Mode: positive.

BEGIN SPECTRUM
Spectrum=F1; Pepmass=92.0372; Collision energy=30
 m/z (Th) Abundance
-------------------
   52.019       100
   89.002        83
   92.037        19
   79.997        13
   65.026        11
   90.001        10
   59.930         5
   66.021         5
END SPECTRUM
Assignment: Mass differences fit HCN to 65.026. Small ions: 52.019 C3H2N+. No confident formula. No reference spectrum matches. RT 23.6 min.

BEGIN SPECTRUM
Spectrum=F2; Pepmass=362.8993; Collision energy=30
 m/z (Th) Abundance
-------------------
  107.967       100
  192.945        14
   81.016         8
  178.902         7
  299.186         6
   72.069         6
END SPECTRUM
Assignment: Likely inorganic or metal-containing ion. RT 23.6 min.

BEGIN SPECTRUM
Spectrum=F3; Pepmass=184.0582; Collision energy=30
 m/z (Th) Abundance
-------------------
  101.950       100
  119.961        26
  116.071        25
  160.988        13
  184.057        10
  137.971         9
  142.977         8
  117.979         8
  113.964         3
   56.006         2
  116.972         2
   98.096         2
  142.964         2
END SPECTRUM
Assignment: Likely inorganic or metal-containing ion. The spectrum may be mixed. RT 23.7 min.

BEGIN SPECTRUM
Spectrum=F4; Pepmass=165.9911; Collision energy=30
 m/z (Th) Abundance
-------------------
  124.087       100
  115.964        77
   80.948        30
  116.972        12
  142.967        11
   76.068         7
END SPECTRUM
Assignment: Likely inorganic or metal-containing ion. A better scan would help confirm this. RT 23.7 min.

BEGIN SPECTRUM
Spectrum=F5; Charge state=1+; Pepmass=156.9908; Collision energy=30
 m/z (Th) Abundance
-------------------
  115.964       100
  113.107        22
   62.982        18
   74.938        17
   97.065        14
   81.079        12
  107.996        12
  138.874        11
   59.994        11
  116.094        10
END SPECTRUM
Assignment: Likely inorganic or metal-containing ion. RT 23.6 min.

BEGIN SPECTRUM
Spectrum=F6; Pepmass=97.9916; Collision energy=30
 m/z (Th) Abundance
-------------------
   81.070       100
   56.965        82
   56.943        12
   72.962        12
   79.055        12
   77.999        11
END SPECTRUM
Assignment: Likely inorganic or metal-containing ion. A better scan would help confirm this. The spectrum may be mixed. RT 23.7 min.

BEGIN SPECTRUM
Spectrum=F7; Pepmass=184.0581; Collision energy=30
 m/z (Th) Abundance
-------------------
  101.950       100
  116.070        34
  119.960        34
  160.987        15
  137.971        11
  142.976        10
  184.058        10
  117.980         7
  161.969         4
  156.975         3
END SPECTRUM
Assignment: Likely inorganic or metal-containing ion. The spectrum may be mixed. RT 23.6 min.

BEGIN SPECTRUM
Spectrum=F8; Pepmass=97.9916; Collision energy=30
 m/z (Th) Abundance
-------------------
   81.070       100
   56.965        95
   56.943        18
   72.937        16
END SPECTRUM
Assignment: Likely inorganic or metal-containing ion. A better scan would help confirm this. The spectrum may be mixed. RT 23.7 min.

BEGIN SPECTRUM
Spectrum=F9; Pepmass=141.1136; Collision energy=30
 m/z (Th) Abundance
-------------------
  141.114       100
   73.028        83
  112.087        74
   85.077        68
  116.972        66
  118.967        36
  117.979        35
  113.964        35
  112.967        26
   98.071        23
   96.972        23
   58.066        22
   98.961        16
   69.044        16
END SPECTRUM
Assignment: Composition C6H13N4+; not identified further. The spectrum may be mixed. RT 23.6 min.

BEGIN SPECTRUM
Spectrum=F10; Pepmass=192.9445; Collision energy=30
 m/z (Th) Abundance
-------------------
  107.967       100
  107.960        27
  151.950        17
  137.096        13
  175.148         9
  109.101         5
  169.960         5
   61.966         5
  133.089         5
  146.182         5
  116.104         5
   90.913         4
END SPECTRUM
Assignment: No confident formula. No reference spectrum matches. RT 23.7 min.

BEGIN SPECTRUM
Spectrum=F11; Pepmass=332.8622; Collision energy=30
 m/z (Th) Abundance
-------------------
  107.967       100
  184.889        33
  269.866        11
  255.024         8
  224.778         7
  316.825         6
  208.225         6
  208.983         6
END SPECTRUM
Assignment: Likely inorganic or metal-containing ion. RT 23.7 min.

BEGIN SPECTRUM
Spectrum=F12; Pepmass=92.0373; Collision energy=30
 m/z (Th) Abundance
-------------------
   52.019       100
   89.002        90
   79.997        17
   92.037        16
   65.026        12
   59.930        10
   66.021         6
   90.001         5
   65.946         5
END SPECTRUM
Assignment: Mass differences fit HCN to 65.026. Small ions: 52.019 C3H2N+. No confident formula. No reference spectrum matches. RT 23.7 min.

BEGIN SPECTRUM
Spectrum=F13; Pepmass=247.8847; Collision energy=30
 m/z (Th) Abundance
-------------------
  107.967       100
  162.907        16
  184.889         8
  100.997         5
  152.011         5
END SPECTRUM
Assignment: Likely inorganic or metal-containing ion. A better scan would help confirm this. RT 23.7 min.

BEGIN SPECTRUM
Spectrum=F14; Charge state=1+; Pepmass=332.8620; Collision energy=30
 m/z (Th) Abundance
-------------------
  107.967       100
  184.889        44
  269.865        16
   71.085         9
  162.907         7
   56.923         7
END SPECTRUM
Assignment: Likely inorganic or metal-containing ion. RT 23.6 min.

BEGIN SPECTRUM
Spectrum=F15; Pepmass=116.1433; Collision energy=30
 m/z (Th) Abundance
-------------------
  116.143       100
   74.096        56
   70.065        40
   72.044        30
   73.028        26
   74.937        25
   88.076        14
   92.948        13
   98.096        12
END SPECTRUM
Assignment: Tentative composition C7H18N+. The spectrum may be mixed. RT 23.6 min.

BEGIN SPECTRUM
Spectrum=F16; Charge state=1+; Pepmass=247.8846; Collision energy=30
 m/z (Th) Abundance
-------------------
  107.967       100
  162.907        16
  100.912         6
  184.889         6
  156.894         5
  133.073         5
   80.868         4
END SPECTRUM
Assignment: Likely inorganic or metal-containing ion. A better scan would help confirm this. RT 23.6 min.

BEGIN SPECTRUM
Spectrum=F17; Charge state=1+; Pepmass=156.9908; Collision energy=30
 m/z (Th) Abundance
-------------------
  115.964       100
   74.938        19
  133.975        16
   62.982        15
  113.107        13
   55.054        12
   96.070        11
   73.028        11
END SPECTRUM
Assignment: Likely inorganic or metal-containing ion. RT 23.7 min.

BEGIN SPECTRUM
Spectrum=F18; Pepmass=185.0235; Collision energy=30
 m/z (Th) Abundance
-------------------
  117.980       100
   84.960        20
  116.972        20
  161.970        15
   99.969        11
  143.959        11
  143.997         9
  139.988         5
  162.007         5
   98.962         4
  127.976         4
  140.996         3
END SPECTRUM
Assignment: Likely inorganic or metal-containing ion. The spectrum may be mixed. RT 23.6 min.

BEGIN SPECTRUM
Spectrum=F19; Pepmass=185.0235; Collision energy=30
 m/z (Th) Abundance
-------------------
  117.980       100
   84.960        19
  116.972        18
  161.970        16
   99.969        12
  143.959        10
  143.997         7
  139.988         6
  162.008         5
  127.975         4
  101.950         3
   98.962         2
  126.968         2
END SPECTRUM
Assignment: Likely inorganic or metal-containing ion. The spectrum may be mixed. RT 23.7 min.

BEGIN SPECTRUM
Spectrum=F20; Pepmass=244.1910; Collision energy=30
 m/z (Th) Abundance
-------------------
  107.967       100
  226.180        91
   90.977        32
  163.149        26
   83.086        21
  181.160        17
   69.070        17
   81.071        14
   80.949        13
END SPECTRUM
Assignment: Likely formula C13H25NO3 ([M+H]+, ion C13H26NO3+). RT 23.7 min.
Assigned peaks: 69.070 C5H9+ | 81.071 C6H9+ | 83.086 C6H11+ | 163.149 C12H19+ (loss of CH7NO3) | 181.160 C12H21O+ (loss of CH5NO2) | 226.180 C13H24NO2+ (loss of H2O)
Possible structures for C13H25NO3 [M+H]+ (probability): N-Undecanoylglycine, CCCCCCCCCCC(=O)NCC(=O)O 0.04 | 12-formamidododecanoic acid, O=CNCCCCCCCCCCCC(=O)O 0.04 | 13-amino-13-oxotridecanoic acid, NC(=O)CCCCCCCCCCCC(=O)O (in silico) 0.04 | other 0.88

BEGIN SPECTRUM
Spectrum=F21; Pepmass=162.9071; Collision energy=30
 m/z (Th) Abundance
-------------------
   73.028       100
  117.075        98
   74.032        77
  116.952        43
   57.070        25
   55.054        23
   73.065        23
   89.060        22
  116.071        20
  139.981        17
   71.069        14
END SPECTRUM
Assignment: No confident formula. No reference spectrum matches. The spectrum may be mixed. RT 23.7 min.

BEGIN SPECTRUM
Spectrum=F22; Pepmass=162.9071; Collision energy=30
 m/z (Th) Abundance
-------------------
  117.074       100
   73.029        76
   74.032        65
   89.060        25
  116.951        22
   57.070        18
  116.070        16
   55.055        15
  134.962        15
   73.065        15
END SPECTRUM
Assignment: No confident formula. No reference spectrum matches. The spectrum may be mixed. RT 23.6 min.

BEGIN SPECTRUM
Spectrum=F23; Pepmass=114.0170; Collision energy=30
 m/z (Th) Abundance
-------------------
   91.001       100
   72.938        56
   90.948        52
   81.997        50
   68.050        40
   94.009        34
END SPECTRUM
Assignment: Likely inorganic or metal-containing ion. A better scan would help confirm this. The spectrum may be mixed. RT 23.6 min.

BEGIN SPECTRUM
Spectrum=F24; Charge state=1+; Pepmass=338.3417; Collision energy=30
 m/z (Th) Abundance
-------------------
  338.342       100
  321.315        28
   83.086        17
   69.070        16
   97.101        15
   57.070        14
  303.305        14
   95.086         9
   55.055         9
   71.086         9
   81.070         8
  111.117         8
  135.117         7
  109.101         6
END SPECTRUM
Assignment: Likely formula C22H43NO ([M+H]+, ion C22H44NO+). Class: Fatty Acyls. RT 23.7 min.
Assigned peaks: 55.055 C4H7+ | 57.070 C4H9+ | 69.070 C5H9+ | 71.086 C5H11+ | 81.070 C6H9+ | 83.086 C6H11+ | 95.086 C7H11+ | 97.101 C7H13+ | 109.101 C8H13+ | 111.117 C8H15+ | 135.117 C10H15+ | 303.305 C22H39+ (loss of H2O + NH3) | 321.315 C22H41O+ (loss of NH3) | 338.342 precursor

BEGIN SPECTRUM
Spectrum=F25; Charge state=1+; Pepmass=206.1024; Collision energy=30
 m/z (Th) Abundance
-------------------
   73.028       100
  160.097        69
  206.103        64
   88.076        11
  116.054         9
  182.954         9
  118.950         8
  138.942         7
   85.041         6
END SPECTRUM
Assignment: Likely formula C8H15NO5 ([M+H]+, ion C8H16NO5+). Class: Carboxylic acids and derivatives. RT 23.7 min.
Assigned peaks: 73.028 C3H5O2+ | 88.076 C4H10NO+ | 160.097 C7H14NO3+ (loss of CH2O2) | 206.103 precursor
Possible structures for C8H15NO5 [M+H]+ (probability): O=COCCN(CCO)CCOC=O (in silico) 0.12 | other 0.88

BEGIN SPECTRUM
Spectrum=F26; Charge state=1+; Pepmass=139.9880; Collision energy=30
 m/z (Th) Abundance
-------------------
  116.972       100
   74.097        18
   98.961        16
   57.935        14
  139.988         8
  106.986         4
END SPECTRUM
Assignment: Likely inorganic or metal-containing ion. RT 23.6 min.

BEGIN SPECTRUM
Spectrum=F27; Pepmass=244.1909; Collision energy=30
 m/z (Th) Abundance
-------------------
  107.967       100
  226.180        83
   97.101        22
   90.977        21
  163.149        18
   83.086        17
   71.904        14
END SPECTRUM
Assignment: Likely formula C13H25NO3 ([M+H]+, ion C13H26NO3+). RT 23.8 min.
Assigned peaks: 83.086 C6H11+ | 97.101 C7H13+ | 163.149 C12H19+ (loss of CH7NO3) | 226.180 C13H24NO2+ (loss of H2O)
Possible structures for C13H25NO3 [M+H]+ (probability): N-Undecanoylglycine, CCCCCCCCCCC(=O)NCC(=O)O 0.04 | 12-formamidododecanoic acid, O=CNCCCCCCCCCCCC(=O)O 0.04 | 13-amino-13-oxotridecanoic acid, NC(=O)CCCCCCCCCCCC(=O)O (in silico) 0.04 | other 0.88

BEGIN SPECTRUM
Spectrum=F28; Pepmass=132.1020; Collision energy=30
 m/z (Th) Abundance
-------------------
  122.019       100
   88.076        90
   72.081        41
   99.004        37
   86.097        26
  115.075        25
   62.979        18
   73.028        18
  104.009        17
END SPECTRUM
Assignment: Likely formula C6H13NO2 ([M+H]+, ion C6H14NO2+). RT 23.7 min.
Assigned peaks: 72.081 C4H10N+ (loss of C2H4O2) | 73.028 C3H5O2+ (loss of C3H9N) | 86.097 C5H12N+ (loss of CH2O2) | 88.076 C4H10NO+ (loss of C2H4O) | 115.075 C6H11O2+ (loss of NH3)

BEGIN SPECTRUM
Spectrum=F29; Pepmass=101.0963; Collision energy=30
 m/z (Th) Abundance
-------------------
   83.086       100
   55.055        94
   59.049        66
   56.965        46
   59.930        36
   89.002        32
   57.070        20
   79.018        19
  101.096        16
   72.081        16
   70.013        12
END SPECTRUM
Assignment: Likely formula C6H12O ([M+H]+, ion C6H13O+). The spectrum may be mixed. RT 23.6 min.
Assigned peaks: 55.055 C4H7+ (loss of C2H6O) | 57.070 C4H9+ (loss of C2H4O) | 59.049 C3H7O+ (loss of C3H6) | 83.086 C6H11+ (loss of H2O) | 101.096 precursor
Possible structures for C6H12O [M+H]+ (probability): Methyl isobutyl ketone, CC(=O)CC(C)C 0.34 | 3-Hexen-1-ol, CCC=CCCO 0.03 | Ethyl isopropyl ketone, CCC(=O)C(C)C 0.03 | other 0.60

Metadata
Instrument: Thermo Q Exactive Orbitrap
Run type: pooled QC
This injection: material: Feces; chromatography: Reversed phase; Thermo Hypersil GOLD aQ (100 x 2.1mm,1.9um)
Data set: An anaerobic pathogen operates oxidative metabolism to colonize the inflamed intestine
